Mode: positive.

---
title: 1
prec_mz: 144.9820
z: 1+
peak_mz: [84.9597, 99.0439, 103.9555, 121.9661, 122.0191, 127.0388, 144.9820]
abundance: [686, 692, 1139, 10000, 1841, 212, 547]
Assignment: Likely inorganic or metal-containing ion. (p = 0.80). RT 186 s.

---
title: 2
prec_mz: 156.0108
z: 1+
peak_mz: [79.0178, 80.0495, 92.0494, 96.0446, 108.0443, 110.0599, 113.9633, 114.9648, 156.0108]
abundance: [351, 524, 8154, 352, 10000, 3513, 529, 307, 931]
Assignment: [M+H-H2O]+ of C6H7NO3S, probably Sulfanilic acid, Nc1ccc(S(=O)(=O)O)cc1. (p = 0.85). RT 165 s.
Structure candidates for C6H7NO3S [M+H-H2O]+, most likely first: Sulfanilic acid, Nc1ccc(S(=O)(=O)O)cc1: 85%; none of these: 15%
Assigned peaks: 156.0108 C6H6NO2S+ (precursor); 108.0443 C6H6NO+ (OS lost); 92.0494 C6H6N+ from *c1ccc(N)cc1; 80.0495 C5H6N+ (CO2S lost)

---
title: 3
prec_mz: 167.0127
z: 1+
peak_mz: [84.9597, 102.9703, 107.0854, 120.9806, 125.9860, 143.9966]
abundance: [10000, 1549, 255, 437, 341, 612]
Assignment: Probably not a sample metabolite as such: calcium adduct ion, CaC5H7N2O2+. (p = 0.89). RT 279 s.

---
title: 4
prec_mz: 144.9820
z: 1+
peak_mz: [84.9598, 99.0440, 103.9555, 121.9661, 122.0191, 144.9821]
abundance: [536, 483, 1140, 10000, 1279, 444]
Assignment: Likely inorganic or metal-containing ion. (p = 0.80). RT 230 s.

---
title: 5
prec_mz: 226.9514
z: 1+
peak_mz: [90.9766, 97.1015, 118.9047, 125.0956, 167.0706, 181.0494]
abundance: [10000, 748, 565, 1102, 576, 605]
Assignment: Probably not a sample metabolite as such: salt cluster ion, C3HO4F3Na3+. (p = 0.97). RT 470 s.

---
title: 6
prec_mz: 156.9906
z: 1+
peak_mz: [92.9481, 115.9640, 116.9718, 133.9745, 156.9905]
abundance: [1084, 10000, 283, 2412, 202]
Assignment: Likely inorganic or metal-containing ion. A better scan would help confirm this. (p = 0.72). RT 586 s.

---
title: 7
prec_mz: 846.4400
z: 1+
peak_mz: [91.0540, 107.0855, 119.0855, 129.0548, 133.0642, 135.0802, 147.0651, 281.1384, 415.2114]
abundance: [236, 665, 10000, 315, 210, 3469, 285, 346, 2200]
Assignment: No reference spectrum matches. No confident formula. Low-mass fragments fit 119.0855 C9H11+, 107.0855 C8H11+. RT 312 s.

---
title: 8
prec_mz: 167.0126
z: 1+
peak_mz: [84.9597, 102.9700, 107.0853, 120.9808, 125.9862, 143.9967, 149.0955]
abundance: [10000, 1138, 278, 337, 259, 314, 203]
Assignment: Probably not a sample metabolite as such: calcium adduct ion, CaC5H7N2O2+. (p = 0.89). RT 248 s.

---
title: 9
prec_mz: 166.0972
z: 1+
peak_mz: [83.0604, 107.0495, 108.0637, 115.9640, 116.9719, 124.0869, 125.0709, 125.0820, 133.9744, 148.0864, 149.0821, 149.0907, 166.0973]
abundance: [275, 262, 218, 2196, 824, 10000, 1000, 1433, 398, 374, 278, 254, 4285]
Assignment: C8H12N3O+; most likely C8H11N3O as [M+H]+. No structure assigned. A better scan would help confirm this. (p = 0.83). RT 583 s.
Structure candidates for C8H11N3O [M+H]+, most likely first: N-(2,5-dimethylpyrimidin-4-yl)acetamide, CC(=O)Nc1nc(C)ncc1C (in silico): 8%; CC(=O)Nc1cnc(C)nc1C (in silico): 4%; CC(=O)Nc1nc(C)cnc1C (in silico): 3%; none of these: 85%
Assigned peaks: 166.0973 C8H12N3O+ (precursor); 125.0709 C6H9N2O+ (C2H3N lost); 124.0869 C6H10N3+ (C2H2O lost)

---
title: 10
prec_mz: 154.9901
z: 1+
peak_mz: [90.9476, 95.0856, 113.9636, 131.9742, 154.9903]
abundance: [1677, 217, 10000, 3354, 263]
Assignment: Likely inorganic or metal-containing ion. (p = 0.80). RT 320 s.

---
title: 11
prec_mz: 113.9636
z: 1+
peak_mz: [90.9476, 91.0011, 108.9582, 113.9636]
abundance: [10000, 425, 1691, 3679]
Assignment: Likely inorganic or metal-containing ion. (p = 0.80). RT 218 s.

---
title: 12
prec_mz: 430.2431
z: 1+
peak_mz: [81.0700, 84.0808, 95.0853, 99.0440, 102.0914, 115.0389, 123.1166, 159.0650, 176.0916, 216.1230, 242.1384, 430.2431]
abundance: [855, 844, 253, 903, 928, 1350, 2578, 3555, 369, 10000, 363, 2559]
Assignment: [M+H]+ of C21H35NO8, probably COC(=O)CCC(=O)OCCN1C(C)(C)CC(OC(=O)CCC(=O)OC)CC1(C)C. Class: Carboxylic acids and derivatives. (p = 0.78). RT 179 s.
Structure candidates for C21H35NO8 [M+H]+, most likely first: COC(=O)CCC(=O)OCCN1C(C)(C)CC(OC(=O)CCC(=O)OC)CC1(C)C: 78%; none of these: 22%
Assigned peaks: 430.2431 C21H36NO8+ (precursor); 216.1230 C10H18NO4+; 159.0650 C7H11O4+ from *CCOC(=O)CCC(=O)OC; 123.1166 C9H15+; 115.0389 C5H7O3+ from *C(=O)CCC(=O)OC; 102.0914 C5H12NO+; 99.0440 C5H7O2+; 84.0808 C5H10N+ tetrahydropyridinium (piperidine type); 81.0700 C6H9+

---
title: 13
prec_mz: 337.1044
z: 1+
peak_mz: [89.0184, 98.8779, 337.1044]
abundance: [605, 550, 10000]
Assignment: Ion formula probably C16H13N6O3+. A better scan would help confirm this. RT 264 s.

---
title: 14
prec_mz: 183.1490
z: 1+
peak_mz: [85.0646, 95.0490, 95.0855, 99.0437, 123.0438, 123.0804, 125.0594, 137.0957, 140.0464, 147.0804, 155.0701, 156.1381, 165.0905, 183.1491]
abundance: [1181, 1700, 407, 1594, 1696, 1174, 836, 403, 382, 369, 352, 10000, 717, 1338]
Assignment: C10H19N2O+; most likely C10H18N2O as [M+H]+. No structure assigned. (p = 0.84). RT 194 s.
Assigned peaks: 183.1491 C10H19N2O+ (precursor); 156.1381 C9H18NO+ (HCN lost); 137.0957 C9H13O+ (CH6N2 lost); 123.0804 C8H11O+ (C2H8N2 lost); 95.0855 C7H11+ (C3H8N2O lost); 95.0490 C6H7O+ (C4H12N2 lost); 85.0646 C5H9O+ (C5H10N2 lost)

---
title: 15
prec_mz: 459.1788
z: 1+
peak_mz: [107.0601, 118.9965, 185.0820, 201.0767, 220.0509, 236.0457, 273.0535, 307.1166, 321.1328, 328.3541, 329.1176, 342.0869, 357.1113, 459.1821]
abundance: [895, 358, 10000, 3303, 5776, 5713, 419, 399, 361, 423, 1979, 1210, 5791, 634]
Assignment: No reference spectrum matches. Tentative formulas, best first: C19H28N6NaO4S+, score 0.50. If right, neutral C19H28N6O4S, [M+Na]+. Low-mass fragments fit 107.0601 C6H7N2+. RT 290 s.

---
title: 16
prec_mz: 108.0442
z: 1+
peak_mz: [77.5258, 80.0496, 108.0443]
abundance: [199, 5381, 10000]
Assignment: C6H6NO+; most likely C6H5NO as [M+H]+. No structure assigned. A better scan would help confirm this. (p = 0.90). RT 169 s.
Structure candidates for C6H5NO [M+H]+, most likely first: Pyridine-3-carbaldehyde, O=Cc1cccnc1: 13%; Pyridine-2-carbaldehyde, O=Cc1ccccn1: 3%; none of these: 84%
Assigned peaks: 108.0443 C6H6NO+ (precursor); 80.0496 C5H6N+ (CO lost)

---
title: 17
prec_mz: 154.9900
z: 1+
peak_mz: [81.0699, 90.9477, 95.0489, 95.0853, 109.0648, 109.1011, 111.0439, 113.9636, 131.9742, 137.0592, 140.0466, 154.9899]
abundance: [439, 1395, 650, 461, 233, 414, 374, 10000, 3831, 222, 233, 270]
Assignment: Probably not a sample metabolite as such: iron adduct ion, FeC4H7N2O+. (p = 0.92). RT 200 s.

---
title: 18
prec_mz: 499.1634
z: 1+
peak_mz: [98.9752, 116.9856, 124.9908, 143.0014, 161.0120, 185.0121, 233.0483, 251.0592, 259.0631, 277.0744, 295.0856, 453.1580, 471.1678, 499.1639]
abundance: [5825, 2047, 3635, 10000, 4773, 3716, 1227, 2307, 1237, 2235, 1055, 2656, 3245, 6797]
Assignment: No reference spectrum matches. Tentative formulas, best first: C23H33O8P2+, score 0.11. Precursor loses CO to 471.1678, CH2O2 to 453.1580. RT 311 s.

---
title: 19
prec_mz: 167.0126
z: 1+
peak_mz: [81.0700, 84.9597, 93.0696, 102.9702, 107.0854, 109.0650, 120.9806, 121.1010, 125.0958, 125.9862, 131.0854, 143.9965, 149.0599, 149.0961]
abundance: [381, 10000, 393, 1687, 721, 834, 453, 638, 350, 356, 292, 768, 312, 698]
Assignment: Probably not a sample metabolite as such: calcium adduct ion, CaC5H7N2O2+. (p = 0.54). RT 181 s.

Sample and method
Acquired on: Q Exactive
Study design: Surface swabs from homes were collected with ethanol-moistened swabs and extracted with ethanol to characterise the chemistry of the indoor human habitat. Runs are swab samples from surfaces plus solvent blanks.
Sample metadata: run type: blank
Project: Homechem LCMS data
Keywords: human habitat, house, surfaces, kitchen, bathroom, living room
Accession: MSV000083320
